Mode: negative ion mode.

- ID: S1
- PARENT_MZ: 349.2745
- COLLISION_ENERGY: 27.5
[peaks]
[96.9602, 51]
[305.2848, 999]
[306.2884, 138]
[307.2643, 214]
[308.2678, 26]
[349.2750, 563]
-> Ion formula C22H37O3-; adduct and structure open.

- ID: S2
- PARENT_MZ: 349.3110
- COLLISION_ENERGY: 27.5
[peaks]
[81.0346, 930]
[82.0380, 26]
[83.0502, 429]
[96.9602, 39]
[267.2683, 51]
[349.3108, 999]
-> Likely formula C23H42O2 ([M-H]-, ion C23H41O2-). Likely class: Fatty Acyls. Confidence 0.78.
Assigned peaks: 81.0346: C5H5O- | 83.0502: C5H7O- | 349.3108: C23H41O2- precursor

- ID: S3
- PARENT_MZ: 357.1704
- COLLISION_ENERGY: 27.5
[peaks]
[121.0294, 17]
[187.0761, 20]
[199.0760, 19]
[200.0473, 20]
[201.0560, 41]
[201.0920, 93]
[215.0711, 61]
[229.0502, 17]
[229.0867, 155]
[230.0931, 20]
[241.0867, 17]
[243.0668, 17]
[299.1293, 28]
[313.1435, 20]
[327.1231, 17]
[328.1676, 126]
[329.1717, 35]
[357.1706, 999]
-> Tentative composition C21H25O5-. Confidence 0.83.
Assigned peaks: 121.0294: C7H5O2- | 187.0761: C12H11O2- (loss of C9H14O3) | 201.0560: C12H9O3- (loss of C9H16O2) | 201.0920: C13H13O2- (loss of C8H12O3) | 215.0711: C13H11O3- (loss of C8H14O2) | 229.0867: C14H13O3- (loss of C7H12O2) | 243.0668: C14H11O4- (loss of C7H14O) | 299.1293: C18H19O4- (loss of C3H6O) | 357.1706: C21H25O5- precursor
Structure candidates for C21H26O5 [M-H]-, most likely first: COC(=O)C12CCCC(C)(C)C1CC(=O)C1=C2C(=O)C(=O)C(C(C)C)=C1 6% | COC(=O)C1(C)CCCC2(C)C3=C(C(=O)CC12)C(=O)C(C(C)C)=CC3=O 5% | none of these 89%

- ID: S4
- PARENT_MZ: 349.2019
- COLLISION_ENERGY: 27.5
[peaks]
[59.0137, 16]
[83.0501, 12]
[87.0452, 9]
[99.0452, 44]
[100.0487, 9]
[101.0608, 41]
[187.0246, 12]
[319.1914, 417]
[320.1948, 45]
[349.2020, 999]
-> Ion formula C20H29O5-; adduct and structure open.

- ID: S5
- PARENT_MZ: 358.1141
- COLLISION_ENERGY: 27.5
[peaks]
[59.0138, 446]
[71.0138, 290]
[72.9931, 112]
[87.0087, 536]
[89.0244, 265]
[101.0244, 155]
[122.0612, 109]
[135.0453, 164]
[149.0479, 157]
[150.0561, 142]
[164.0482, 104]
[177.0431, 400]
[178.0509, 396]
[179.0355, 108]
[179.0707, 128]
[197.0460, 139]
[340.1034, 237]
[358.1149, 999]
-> Likely formula C15H21NO9 ([M-H]-, ion C15H20NO9-). Confidence 0.76.
Assigned peaks: 59.0138: C2H3O2- | 71.0138: C3H3O2- | 72.9931: C2HO3- | 87.0087: C3H3O3- | 89.0244: C3H5O3- | 101.0244: C4H5O3- | 122.0612: C7H8NO- | 135.0453: C8H7O2- | 149.0479: C8H7NO2-• | 150.0561: C8H8NO2- | 164.0482: C9H8O3-• | 177.0431: C9H7NO3-• | 178.0509: C9H8NO3- (loss of C6H12O6) | 179.0355: C9H7O4- (loss of C6H13NO5) | 197.0460: C9H9O5- (loss of C6H11NO4) | 358.1149: C15H20NO9- precursor

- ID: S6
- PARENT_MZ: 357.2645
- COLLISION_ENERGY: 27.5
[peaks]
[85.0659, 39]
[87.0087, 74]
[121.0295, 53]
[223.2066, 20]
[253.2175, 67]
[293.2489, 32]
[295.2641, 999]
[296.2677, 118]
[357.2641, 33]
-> Likely formula C20H38O5 ([M-H]-, ion C20H37O5-).

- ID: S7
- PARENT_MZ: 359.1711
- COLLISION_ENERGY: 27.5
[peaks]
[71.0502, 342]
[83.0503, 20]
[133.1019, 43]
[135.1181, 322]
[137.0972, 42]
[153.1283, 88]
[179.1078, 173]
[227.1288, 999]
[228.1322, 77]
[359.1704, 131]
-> Tentative composition C17H27O8-. Confidence 0.66.
Assigned peaks: 71.0502: C4H7O- | 133.1019: C10H13- | 135.1181: C10H15- | 137.0972: C9H13O- | 153.1283: C10H17O- | 179.1078: C11H15O2- (loss of C6H12O6) | 227.1288: C12H19O4- (loss of C5H8O4) | 359.1704: C17H27O8- precursor

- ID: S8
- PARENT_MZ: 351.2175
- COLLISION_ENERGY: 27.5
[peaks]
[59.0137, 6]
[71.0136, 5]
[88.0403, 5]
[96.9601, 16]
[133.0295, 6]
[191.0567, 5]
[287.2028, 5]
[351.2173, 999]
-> Tentative composition C20H31O5-.

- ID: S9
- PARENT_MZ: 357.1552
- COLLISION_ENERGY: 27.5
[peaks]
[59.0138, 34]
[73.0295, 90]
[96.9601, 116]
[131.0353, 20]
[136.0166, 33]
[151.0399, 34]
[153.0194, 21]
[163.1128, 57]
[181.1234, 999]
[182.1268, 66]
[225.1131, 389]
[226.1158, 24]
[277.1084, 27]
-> Likely formula C17H26O8 ([M-H]-, ion C17H25O8-). Confidence 0.78.
Assigned peaks: 73.0295: C3H5O2- | 163.1128: C11H15O- (loss of C6H10O7) | 181.1234: C11H17O2- (loss of C6H8O6) | 225.1131: C12H17O4- (loss of C5H8O4)

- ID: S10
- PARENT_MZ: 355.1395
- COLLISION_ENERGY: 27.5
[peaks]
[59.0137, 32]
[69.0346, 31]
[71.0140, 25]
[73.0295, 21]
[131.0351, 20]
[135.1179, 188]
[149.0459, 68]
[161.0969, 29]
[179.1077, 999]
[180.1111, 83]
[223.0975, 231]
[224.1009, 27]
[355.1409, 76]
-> Likely formula C17H24O8 ([M-H]-, ion C17H23O8-). Confidence 0.75.
Assigned peaks: 135.1179: C10H15- | 149.0459: C5H9O5- | 179.1077: C11H15O2- (loss of C6H8O6) | 223.0975: C12H15O4- (loss of C5H8O4) | 355.1409: C17H23O8- precursor

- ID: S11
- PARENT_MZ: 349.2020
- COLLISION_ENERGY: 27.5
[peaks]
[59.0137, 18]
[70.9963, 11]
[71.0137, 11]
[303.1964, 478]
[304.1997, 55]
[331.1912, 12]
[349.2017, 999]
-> Ion formula C20H29O5-; adduct and structure open.

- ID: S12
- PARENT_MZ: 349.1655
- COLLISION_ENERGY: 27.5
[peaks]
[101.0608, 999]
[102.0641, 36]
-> Likely formula C19H26O6 ([M-H]-, ion C19H25O6-). Confidence 0.86.
Assigned peaks: 101.0608: C5H9O2-

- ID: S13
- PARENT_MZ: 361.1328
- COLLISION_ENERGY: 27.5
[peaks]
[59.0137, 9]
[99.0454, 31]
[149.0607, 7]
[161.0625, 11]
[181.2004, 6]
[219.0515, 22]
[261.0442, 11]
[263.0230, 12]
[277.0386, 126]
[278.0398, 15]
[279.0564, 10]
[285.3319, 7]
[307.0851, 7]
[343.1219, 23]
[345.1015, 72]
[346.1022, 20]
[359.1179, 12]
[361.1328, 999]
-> Mass differences fit H2O to 343.1219. Ranked ion formulas (unconfirmed): C18H22N2O4P- 0.77; C19H22ClN2O3- 0.22. The first would be C18H23N2O4P as [M-H]-. Under C18H22N2O4P-: fragments: 345.1015 C17H18N2O4P-, 343.1219 C18H20N2O3P-, 277.0386 C12H10N2O4P-, 263.0230 C11H8N2O4P-, 261.0442 C12H10N2O3P-. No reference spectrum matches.

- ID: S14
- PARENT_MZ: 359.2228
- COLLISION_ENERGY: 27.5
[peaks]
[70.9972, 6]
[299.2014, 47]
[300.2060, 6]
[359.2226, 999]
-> Ion formula C22H31O4-; adduct and structure open.

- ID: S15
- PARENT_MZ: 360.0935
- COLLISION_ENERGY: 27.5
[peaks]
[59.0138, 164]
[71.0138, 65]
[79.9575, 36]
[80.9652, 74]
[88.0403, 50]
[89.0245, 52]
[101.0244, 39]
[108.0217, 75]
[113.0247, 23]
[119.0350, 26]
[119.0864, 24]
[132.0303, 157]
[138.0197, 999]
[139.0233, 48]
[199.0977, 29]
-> [M+CH3COO]- of C12H15NO8; probably p-Nitrophenyl-alpha-galactopyranoside, O=[N+]([O-])c1ccc(OC2OC(CO)C(O)C(O)C2O)cc1 or a near isomer. Confidence 0.79.
Assigned peaks: 59.0138: C2H3O2- | 71.0138: C3H3O2- | 88.0403: C3H6NO2- | 89.0245: C3H5O3- | 132.0303: C4H6NO4- | 138.0197: C6H4NO3-
Structure candidates for C12H15NO8 [M+CH3COO]-, most likely first: p-Nitrophenyl-alpha-galactopyranoside, O=[N+]([O-])c1ccc(OC2OC(CO)C(O)C(O)C2O)cc1 50% | O=[N+]([O-])c1ccccc1OC1OC(CO)C(O)C(O)C1O 24% | none of these 26%

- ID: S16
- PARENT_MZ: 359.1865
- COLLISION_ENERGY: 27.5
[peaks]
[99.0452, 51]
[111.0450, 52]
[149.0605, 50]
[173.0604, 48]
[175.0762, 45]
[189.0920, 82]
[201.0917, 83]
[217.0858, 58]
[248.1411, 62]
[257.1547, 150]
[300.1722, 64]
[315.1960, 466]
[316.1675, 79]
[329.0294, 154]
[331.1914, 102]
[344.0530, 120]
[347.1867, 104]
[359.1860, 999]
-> Ion formula C21H27O5-; adduct and structure open.

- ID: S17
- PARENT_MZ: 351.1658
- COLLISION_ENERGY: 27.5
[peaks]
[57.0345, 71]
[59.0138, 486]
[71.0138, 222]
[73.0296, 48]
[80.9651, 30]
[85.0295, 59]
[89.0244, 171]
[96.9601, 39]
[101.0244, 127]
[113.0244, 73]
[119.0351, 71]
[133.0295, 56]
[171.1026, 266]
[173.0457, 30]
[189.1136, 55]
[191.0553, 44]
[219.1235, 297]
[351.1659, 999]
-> Likely formula C15H28O9 ([M-H]-, ion C15H27O9-). Confidence 0.83.
Assigned peaks: 57.0345: C3H5O- | 59.0138: C2H3O2- | 71.0138: C3H3O2- | 73.0296: C3H5O2- | 85.0295: C4H5O2- | 89.0244: C3H5O3- | 101.0244: C4H5O3- | 113.0244: C5H5O3- | 119.0351: C4H7O4- | 133.0295: C8H5O2- | 171.1026: C9H15O3- (loss of C6H12O6) | 173.0457: C7H9O5- (loss of C8H18O4) | 189.1136: C9H17O4- (loss of C6H10O5) | 219.1235: C10H19O5- (loss of C5H8O4) | 351.1659: C15H27O9- precursor
Structure candidates for C15H28O9 [M-H]-, most likely first: CC(C)C1OC(C)C(OC2OC(CO)C(O)C(O)C2O)C(O)C1O 10% | CC(C)C1CC(OC2OC(CO)C(O)C(O)C2O)C(O)C(CO)O1 7% | CC(C)C1CC(O)C(OC2OC(CO)C(O)C(O)C2O)C(CO)O1 4% | none of these 79%

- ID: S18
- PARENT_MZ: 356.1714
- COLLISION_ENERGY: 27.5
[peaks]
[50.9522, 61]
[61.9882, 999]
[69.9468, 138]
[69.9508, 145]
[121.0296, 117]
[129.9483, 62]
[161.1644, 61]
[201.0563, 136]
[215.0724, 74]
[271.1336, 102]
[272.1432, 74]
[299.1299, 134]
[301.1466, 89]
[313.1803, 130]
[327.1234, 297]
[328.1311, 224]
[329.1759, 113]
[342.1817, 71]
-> Tentative composition C17H26NO7-. Some main peaks are unassigned, so the spectrum may be mixed.

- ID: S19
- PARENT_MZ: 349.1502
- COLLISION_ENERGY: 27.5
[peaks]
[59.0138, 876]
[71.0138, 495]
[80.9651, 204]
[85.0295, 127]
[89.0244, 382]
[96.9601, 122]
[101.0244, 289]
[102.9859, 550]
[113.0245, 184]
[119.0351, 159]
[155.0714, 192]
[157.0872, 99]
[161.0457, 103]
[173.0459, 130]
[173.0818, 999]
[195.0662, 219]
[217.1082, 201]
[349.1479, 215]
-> Likely formula C15H26O9 ([M-H]-, ion C15H25O9-). Confidence 0.78.
Assigned peaks: 59.0138: C2H3O2- | 71.0138: C3H3O2- | 85.0295: C4H5O2- | 89.0244: C3H5O3- | 101.0244: C4H5O3- | 113.0245: C5H5O3- | 119.0351: C4H7O4- | 155.0714: C8H11O3- (loss of C7H14O6) | 157.0872: C8H13O3- (loss of C7H12O6) | 161.0457: C6H9O5- (loss of C9H16O4) | 173.0459: C7H9O5- (loss of C8H16O4) | 173.0818: C8H13O4- (loss of C7H12O5) | 217.1082: C10H17O5- (loss of C5H8O4) | 349.1479: C15H25O9- precursor
Structure candidates for C15H26O9 [M-H]-, most likely first: OCC1OC(OCCC23CCC(CO2)C3(O)CO)C(O)C(O)C1O 14% | OCC1OC(OCCC23CCC(CO)C2(CO)O3)C(O)C(O)C1O 11% | C#CCOCCOCCOCCOC1OC(CO)C(O)C(O)C1O 9% | none of these 66%

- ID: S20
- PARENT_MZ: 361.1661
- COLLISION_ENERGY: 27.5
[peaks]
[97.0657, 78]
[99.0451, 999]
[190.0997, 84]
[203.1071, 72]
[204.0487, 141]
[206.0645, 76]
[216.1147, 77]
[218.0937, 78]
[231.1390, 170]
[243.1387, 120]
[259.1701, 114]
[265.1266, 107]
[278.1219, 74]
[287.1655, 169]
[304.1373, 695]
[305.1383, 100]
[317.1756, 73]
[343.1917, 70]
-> Mass differences fit C2H2O3 to 287.1655. Fragments with one fitting formula: 99.0451 C5H7O2-, 97.0657 C6H9O-. Formula: undetermined. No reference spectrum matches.

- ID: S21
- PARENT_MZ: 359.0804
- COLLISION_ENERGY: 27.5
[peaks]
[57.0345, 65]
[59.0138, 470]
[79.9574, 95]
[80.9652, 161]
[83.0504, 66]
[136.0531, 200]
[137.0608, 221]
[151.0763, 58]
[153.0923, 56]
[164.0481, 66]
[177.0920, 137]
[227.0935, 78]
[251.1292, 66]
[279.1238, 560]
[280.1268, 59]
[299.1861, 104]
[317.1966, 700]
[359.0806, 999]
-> Mass differences fit SO3 to 279.1238. Fragments with one fitting formula: 83.0504 C5H7O-, 59.0138 C2H3O2-, 57.0345 C3H5O-. Formula: undetermined. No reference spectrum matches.

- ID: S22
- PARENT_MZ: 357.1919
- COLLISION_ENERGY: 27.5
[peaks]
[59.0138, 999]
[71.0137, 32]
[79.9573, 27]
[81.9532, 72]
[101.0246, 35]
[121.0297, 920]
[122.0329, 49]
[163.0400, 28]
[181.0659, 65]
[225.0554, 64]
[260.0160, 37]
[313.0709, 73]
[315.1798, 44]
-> Likely formula C18H30O7 ([M-H]-, ion C18H29O7-). Confidence 0.71.
Assigned peaks: 59.0138: C2H3O2- | 121.0297: C7H5O2- | 181.0659: C13H9O- (loss of C5H20O6)

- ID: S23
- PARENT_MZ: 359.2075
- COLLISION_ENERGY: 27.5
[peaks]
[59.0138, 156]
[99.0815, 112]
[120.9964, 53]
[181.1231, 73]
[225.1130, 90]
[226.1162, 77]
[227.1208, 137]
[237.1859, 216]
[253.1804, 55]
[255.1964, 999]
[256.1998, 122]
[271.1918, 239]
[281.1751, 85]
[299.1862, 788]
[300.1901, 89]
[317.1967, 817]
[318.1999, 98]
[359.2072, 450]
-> Ion formula C18H31O7-; adduct and structure open.

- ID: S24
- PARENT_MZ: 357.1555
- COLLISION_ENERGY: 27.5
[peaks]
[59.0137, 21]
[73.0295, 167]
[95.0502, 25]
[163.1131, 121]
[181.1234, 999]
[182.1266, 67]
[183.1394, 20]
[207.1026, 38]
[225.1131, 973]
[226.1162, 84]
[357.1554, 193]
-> Likely formula C17H26O8 ([M-H]-, ion C17H25O8-). Confidence 0.79.
Assigned peaks: 73.0295: C3H5O2- | 163.1131: C11H15O- (loss of C6H10O7) | 181.1234: C11H17O2- (loss of C6H8O6) | 225.1131: C12H17O4- (loss of C5H8O4) | 357.1554: C17H25O8- precursor

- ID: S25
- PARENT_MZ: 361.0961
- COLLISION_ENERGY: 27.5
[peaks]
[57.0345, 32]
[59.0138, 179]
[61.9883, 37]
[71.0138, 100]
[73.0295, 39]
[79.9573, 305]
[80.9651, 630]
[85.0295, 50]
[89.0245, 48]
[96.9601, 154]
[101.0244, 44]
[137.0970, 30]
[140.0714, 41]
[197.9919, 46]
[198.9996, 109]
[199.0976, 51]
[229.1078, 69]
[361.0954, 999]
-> Tentative composition C15H21O8S-. Confidence 0.59.
Assigned peaks: 57.0345: C3H5O- | 59.0138: C2H3O2- | 71.0138: C3H3O2- | 73.0295: C3H5O2- | 80.9651: HO3S- | 85.0295: C4H5O2- | 89.0245: C3H5O3- | 96.9601: HO4S- | 101.0244: C4H5O3- | 137.0970: C9H13O- | 199.0976: C10H15O4- (loss of C5H6O4S) | 361.0954: C15H21O8S- precursor

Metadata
Study organism: Helianthus annuus
MS platform: Q Exactive
Dataset: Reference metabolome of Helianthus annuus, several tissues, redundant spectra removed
